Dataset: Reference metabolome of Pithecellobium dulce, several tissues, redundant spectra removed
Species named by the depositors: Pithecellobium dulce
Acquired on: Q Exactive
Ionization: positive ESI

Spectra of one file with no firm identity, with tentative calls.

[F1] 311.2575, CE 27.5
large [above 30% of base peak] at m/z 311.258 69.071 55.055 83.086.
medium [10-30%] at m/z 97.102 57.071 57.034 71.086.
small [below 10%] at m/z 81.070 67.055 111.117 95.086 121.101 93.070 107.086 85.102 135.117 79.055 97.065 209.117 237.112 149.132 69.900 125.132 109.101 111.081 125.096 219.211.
A weak lead: MG 16:1, C19H36O4, [M+H-H2O]+. Confidence 0.52.
Annotated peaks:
  m/z 55.055 C4H7+
  m/z 57.034 C3H5O+
  m/z 57.071 C4H9+
  m/z 67.055 C5H7+
  m/z 69.071 C5H9+
  m/z 71.086 C5H11+
  m/z 79.055 C6H7+
  m/z 81.070 C6H9+
  m/z 83.086 C6H11+
  m/z 85.102 C6H13+
  m/z 93.070 C7H9+
  m/z 95.086 C7H11+
  m/z 97.065 C6H9O+
  m/z 97.102 C7H13+
  m/z 107.086 C8H11+
  m/z 109.101 C8H13+
  m/z 111.081 C7H11O+
  m/z 111.117 C8H15+
  m/z 121.101 C9H13+
  m/z 125.132 C9H17+
  m/z 135.117 C10H15+
  m/z 149.132 C11H17+
  m/z 311.258 C19H35O3+ (precursor)

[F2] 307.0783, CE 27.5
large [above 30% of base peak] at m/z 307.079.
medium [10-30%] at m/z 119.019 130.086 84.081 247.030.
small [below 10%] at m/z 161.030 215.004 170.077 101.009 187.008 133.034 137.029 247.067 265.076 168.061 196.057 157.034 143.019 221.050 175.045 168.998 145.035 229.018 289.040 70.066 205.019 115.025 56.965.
Low-mass fragments fit 130.086 C6H12NO2+, 84.081 C5H10N+, 70.066 C4H8N+.

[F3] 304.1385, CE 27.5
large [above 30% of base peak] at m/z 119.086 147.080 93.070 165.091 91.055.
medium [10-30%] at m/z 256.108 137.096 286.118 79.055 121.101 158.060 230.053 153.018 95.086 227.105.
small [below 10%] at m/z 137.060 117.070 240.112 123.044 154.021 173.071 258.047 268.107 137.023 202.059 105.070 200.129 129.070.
Best ion formula, uncertain: C13H22NO7+. Confidence 0.63.
Annotated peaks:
  m/z 79.055 C6H7+
  m/z 91.055 C7H7+
  m/z 93.070 C7H9+
  m/z 95.086 C7H11+
  m/z 105.070 C8H9+
  m/z 117.070 C9H9+
  m/z 119.086 C9H11+
  m/z 121.101 C9H13+
  m/z 123.044 C7H7O2+
  m/z 129.070 C10H9+
  m/z 137.023 C7H5O3+
  m/z 137.060 C8H9O2+
  m/z 137.096 C9H13O+
  m/z 147.080 C10H11O+
  m/z 153.018 C7H5O4+
  m/z 158.060 C10H8NO+
  m/z 165.091 C10H13O2+
  m/z 200.129 C10H18NO3+

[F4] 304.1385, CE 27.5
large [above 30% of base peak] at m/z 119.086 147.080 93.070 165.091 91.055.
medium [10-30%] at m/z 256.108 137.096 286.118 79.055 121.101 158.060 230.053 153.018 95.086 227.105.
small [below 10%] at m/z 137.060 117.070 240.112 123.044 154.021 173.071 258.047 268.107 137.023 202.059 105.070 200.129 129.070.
Best ion formula, uncertain: C13H22NO7+. Confidence 0.63.
Annotated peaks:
  m/z 79.055 C6H7+
  m/z 91.055 C7H7+
  m/z 93.070 C7H9+
  m/z 95.086 C7H11+
  m/z 105.070 C8H9+
  m/z 117.070 C9H9+
  m/z 119.086 C9H11+
  m/z 121.101 C9H13+
  m/z 123.044 C7H7O2+
  m/z 129.070 C10H9+
  m/z 137.023 C7H5O3+
  m/z 137.060 C8H9O2+
  m/z 137.096 C9H13O+
  m/z 147.080 C10H11O+
  m/z 153.018 C7H5O4+
  m/z 158.060 C10H8NO+
  m/z 165.091 C10H13O2+
  m/z 200.129 C10H18NO3+

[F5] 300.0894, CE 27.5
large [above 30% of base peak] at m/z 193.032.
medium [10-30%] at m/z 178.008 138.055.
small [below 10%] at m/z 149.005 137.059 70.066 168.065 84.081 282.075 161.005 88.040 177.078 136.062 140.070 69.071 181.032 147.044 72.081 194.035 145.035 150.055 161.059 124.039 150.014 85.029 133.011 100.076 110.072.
Ion C13H18NO5S+, likely [M+H]+ of C13H17NO5S; structure open. Confidence 0.75.
Annotated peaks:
  m/z 70.066 C4H8N+
  m/z 84.081 C5H10N+
  m/z 88.040 C3H6NO2+
  m/z 137.059 C8H9O2+
  m/z 138.055 C7H8NO2+
  m/z 140.070 C7H10NO2+
  m/z 149.005 C8H5OS+
  m/z 161.005 C9H5OS+
  m/z 168.065 C8H10NO3+
  m/z 178.008 C9H6O2S+•
  m/z 193.032 C10H9O2S+

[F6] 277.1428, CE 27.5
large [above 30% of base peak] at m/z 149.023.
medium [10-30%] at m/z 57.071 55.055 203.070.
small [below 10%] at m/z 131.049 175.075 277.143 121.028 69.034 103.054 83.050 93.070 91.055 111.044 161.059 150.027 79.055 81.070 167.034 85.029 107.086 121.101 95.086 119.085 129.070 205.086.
Ion C16H21O4+, likely [M+H]+ of C16H20O4; structure open. Likely class: Benzene and substituted derivatives. Confidence 0.70.
Ranked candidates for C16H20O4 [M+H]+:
  0.09 Phthalic acid, isobutyl 2-methylallyl ester, C=C(C)COC(=O)c1ccccc1C(=O)OCC(C)C
  0.04 C=C(C)COC(=O)c1ccccc1C(=O)OCCCC (in silico)
  0.87 none of these
Annotated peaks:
  m/z 55.055 C4H7+
  m/z 57.071 C4H9+
  m/z 121.028 C7H5O2+
  m/z 131.049 C9H7O+
  m/z 149.023 C8H5O3+
  m/z 175.075 C11H11O2+
  m/z 203.070 C12H11O3+ loss of C4H10O
  m/z 277.143 C16H21O4+ (precursor)

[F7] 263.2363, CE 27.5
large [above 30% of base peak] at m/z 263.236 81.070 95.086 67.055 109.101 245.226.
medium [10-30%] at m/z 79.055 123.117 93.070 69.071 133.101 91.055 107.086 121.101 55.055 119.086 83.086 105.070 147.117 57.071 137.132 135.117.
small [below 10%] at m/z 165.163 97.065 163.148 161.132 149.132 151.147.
Ion formula C18H31O+; adduct and structure open. Likely class: Fatty Acyls. Confidence 1.00.
Annotated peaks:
  m/z 55.055 C4H7+
  m/z 57.071 C4H9+
  m/z 67.055 C5H7+
  m/z 69.071 C5H9+
  m/z 79.055 C6H7+
  m/z 81.070 C6H9+
  m/z 83.086 C6H11+
  m/z 91.055 C7H7+
  m/z 93.070 C7H9+
  m/z 95.086 C7H11+
  m/z 97.065 C6H9O+
  m/z 105.070 C8H9+
  m/z 107.086 C8H11+
  m/z 109.101 C8H13+
  m/z 119.086 C9H11+
  m/z 121.101 C9H13+
  m/z 123.117 C9H15+
  m/z 133.101 C10H13+
  m/z 135.117 C10H15+
  m/z 137.132 C10H17+
  m/z 147.117 C11H15+
  m/z 149.132 C11H17+
  m/z 151.147 C11H19+
  m/z 161.132 C12H17+
  m/z 163.148 C12H19+
  m/z 165.163 C12H21+ loss of C6H10O
  m/z 245.226 C18H29+ loss of H2O
  m/z 263.236 C18H31O+ (precursor)

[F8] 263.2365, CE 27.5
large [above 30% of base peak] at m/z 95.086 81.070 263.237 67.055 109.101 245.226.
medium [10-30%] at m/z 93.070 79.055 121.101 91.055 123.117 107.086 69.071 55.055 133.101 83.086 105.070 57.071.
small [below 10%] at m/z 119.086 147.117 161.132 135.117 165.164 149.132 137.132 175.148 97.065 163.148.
Ion formula C18H31O+; adduct and structure open. Likely class: Fatty Acyls. Confidence 1.00.
Annotated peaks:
  m/z 55.055 C4H7+
  m/z 57.071 C4H9+
  m/z 67.055 C5H7+
  m/z 69.071 C5H9+
  m/z 79.055 C6H7+
  m/z 81.070 C6H9+
  m/z 83.086 C6H11+
  m/z 91.055 C7H7+
  m/z 93.070 C7H9+
  m/z 95.086 C7H11+
  m/z 97.065 C6H9O+
  m/z 105.070 C8H9+
  m/z 107.086 C8H11+
  m/z 109.101 C8H13+
  m/z 119.086 C9H11+
  m/z 121.101 C9H13+
  m/z 123.117 C9H15+
  m/z 133.101 C10H13+
  m/z 135.117 C10H15+
  m/z 137.132 C10H17+
  m/z 147.117 C11H15+
  m/z 149.132 C11H17+
  m/z 161.132 C12H17+
  m/z 163.148 C12H19+
  m/z 165.164 C12H21+ loss of C6H10O
  m/z 175.148 C13H19+ loss of C5H12O
  m/z 245.226 C18H29+ loss of H2O
  m/z 263.237 C18H31O+ (precursor)

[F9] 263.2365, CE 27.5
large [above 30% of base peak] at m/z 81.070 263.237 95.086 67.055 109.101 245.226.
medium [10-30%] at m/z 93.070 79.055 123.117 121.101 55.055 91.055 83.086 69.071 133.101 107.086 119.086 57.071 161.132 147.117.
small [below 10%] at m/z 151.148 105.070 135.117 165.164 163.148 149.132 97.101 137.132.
Ion formula C18H31O+; adduct and structure open. Likely class: Fatty Acyls. Confidence 1.00.
Annotated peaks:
  m/z 55.055 C4H7+
  m/z 57.071 C4H9+
  m/z 67.055 C5H7+
  m/z 69.071 C5H9+
  m/z 79.055 C6H7+
  m/z 81.070 C6H9+
  m/z 83.086 C6H11+
  m/z 91.055 C7H7+
  m/z 93.070 C7H9+
  m/z 95.086 C7H11+
  m/z 97.101 C7H13+
  m/z 105.070 C8H9+
  m/z 107.086 C8H11+
  m/z 109.101 C8H13+
  m/z 119.086 C9H11+
  m/z 121.101 C9H13+
  m/z 123.117 C9H15+
  m/z 133.101 C10H13+
  m/z 135.117 C10H15+
  m/z 137.132 C10H17+
  m/z 147.117 C11H15+
  m/z 149.132 C11H17+
  m/z 151.148 C11H19+
  m/z 161.132 C12H17+
  m/z 163.148 C12H19+
  m/z 165.164 C12H21+ loss of C6H10O
  m/z 245.226 C18H29+ loss of H2O
  m/z 263.237 C18H31O+ (precursor)

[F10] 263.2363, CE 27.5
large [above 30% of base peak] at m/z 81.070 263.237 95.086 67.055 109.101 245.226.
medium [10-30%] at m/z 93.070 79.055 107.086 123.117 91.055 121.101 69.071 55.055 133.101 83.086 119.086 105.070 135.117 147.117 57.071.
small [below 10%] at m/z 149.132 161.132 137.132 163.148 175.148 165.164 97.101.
Ion formula C18H31O+; adduct and structure open. Likely class: Fatty Acyls. Confidence 1.00.
Annotated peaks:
  m/z 55.055 C4H7+
  m/z 57.071 C4H9+
  m/z 67.055 C5H7+
  m/z 69.071 C5H9+
  m/z 79.055 C6H7+
  m/z 81.070 C6H9+
  m/z 83.086 C6H11+
  m/z 91.055 C7H7+
  m/z 93.070 C7H9+
  m/z 95.086 C7H11+
  m/z 97.101 C7H13+
  m/z 105.070 C8H9+
  m/z 107.086 C8H11+
  m/z 109.101 C8H13+
  m/z 119.086 C9H11+
  m/z 121.101 C9H13+
  m/z 123.117 C9H15+
  m/z 133.101 C10H13+
  m/z 135.117 C10H15+
  m/z 137.132 C10H17+
  m/z 147.117 C11H15+
  m/z 149.132 C11H17+
  m/z 161.132 C12H17+
  m/z 163.148 C12H19+
  m/z 165.164 C12H21+ loss of C6H10O
  m/z 175.148 C13H19+ loss of C5H12O
  m/z 245.226 C18H29+ loss of H2O
  m/z 263.237 C18H31O+ (precursor)

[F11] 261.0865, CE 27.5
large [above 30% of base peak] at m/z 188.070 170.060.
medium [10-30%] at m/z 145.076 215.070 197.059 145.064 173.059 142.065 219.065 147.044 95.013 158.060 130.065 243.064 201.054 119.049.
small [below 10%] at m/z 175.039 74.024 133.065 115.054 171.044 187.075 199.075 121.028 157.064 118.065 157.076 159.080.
[M+H]+ of C13H12N2O4, probably O=C(O)C1Cc2c([nH]c3ccccc23)C(C(=O)O)N1. Confidence 0.71.
Ranked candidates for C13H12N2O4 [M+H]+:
  0.71 O=C(O)C1Cc2c([nH]c3ccccc23)C(C(=O)O)N1
  0.29 none of these
Annotated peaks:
  m/z 74.024 C2H4NO2+
  m/z 95.013 C5H3O2+
  m/z 115.054 C9H7+
  m/z 118.065 C8H8N+
  m/z 119.049 C8H7O+
  m/z 121.028 C7H5O2+
  m/z 130.065 C9H8N+ indolylmethyl (quinolinium)
  m/z 133.065 C9H9O+
  m/z 142.065 C10H8N+
  m/z 145.064 C10H9O+
  m/z 145.076 C9H9N2+
  m/z 147.044 C9H7O2+
  m/z 157.064 C11H9O+
  m/z 157.076 C10H9N2+
  m/z 158.060 C10H8NO+
  m/z 159.080 C11H11O+
  m/z 170.060 C11H8NO+ loss of C2H5NO3
  m/z 171.044 C11H7O2+ loss of C2H6N2O2
  m/z 173.059 C11H9O2+ loss of C2H4N2O2
  m/z 175.039 C10H7O3+ loss of C3H6N2O
  m/z 187.075 C12H11O2+ loss of CH2N2O2
  m/z 188.070 C11H10NO2+ loss of C2H3NO2
  m/z 201.054 C12H9O3+ loss of CH4N2O
  m/z 219.065 C12H11O4+ loss of CH2N2

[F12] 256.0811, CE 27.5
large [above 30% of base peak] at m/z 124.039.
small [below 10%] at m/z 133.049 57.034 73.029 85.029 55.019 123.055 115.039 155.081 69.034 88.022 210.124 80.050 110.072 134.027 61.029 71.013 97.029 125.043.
[M]+ of C11H14NO6, probably ribosylnicotinic acid, O=C([O-])c1ccc[n+](C2OC(CO)C(O)C2O)c1. Likely class: Organooxygen compounds. Confidence 0.82.
Ranked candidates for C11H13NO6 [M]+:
  0.82 ribosylnicotinic acid, O=C([O-])c1ccc[n+](C2OC(CO)C(O)C2O)c1
  0.18 none of these
Annotated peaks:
  m/z 57.034 C3H5O+
  m/z 124.039 C6H6NO2+
  m/z 133.049 C5H9O4+

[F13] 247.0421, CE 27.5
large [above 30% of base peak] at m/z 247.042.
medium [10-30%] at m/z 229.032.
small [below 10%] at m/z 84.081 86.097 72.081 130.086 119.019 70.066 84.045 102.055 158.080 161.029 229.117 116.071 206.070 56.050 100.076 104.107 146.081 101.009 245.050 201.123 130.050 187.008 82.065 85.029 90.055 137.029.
Ranked ion formulas (unconfirmed): C5H15N2O5S2+ 0.12. Mass differences fit H2O to 229.032. Low-mass fragments fit 85.029 C4H5O2+.

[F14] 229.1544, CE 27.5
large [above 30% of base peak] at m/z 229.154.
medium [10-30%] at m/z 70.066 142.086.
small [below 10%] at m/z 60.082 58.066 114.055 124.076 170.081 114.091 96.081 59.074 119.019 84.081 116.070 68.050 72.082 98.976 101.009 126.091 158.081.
[M]+ of C11H21N2O3; best candidate, uncertain: Tmap, CC(C(=O)N1CCCC1C(=O)[O-])[N+](C)(C)C. Likely class: Carboxylic acids and derivatives. Confidence 0.70.
Ranked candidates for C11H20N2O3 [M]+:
  0.70 Tmap, CC(C(=O)N1CCCC1C(=O)[O-])[N+](C)(C)C
  0.30 none of these
Annotated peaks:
  m/z 58.066 C3H8N+
  m/z 60.082 C3H10N+
  m/z 70.066 C4H8N+
  m/z 114.055 C5H8NO2+
  m/z 114.091 C6H12NO+
  m/z 124.076 C7H10NO+
  m/z 142.086 C7H12NO2+ loss of C4H9NO
  m/z 170.081 C8H12NO3+ loss of C3H9N
  m/z 229.154 C11H21N2O3+ (precursor)

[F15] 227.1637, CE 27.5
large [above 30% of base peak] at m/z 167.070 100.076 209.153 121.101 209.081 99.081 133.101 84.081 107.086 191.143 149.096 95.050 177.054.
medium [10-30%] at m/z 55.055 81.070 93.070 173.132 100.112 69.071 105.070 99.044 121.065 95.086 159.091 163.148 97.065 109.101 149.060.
Mass differences fit H2O to 209.153, 2 H2O to 191.143, 3 H2O to 173.132, CH2O2 + H2O to 163.148. Low-mass fragments fit 163.148 C12H19+, 121.101 C9H13+, 109.101 C8H13+, 107.086 C8H11+, 99.081 C6H11O+, 99.044 C5H7O2+, 97.065 C6H9O+, 95.086 C7H11+, 95.050 C6H7O+, 93.070 C7H9+, 81.070 C6H9+, 69.071 C5H9+.
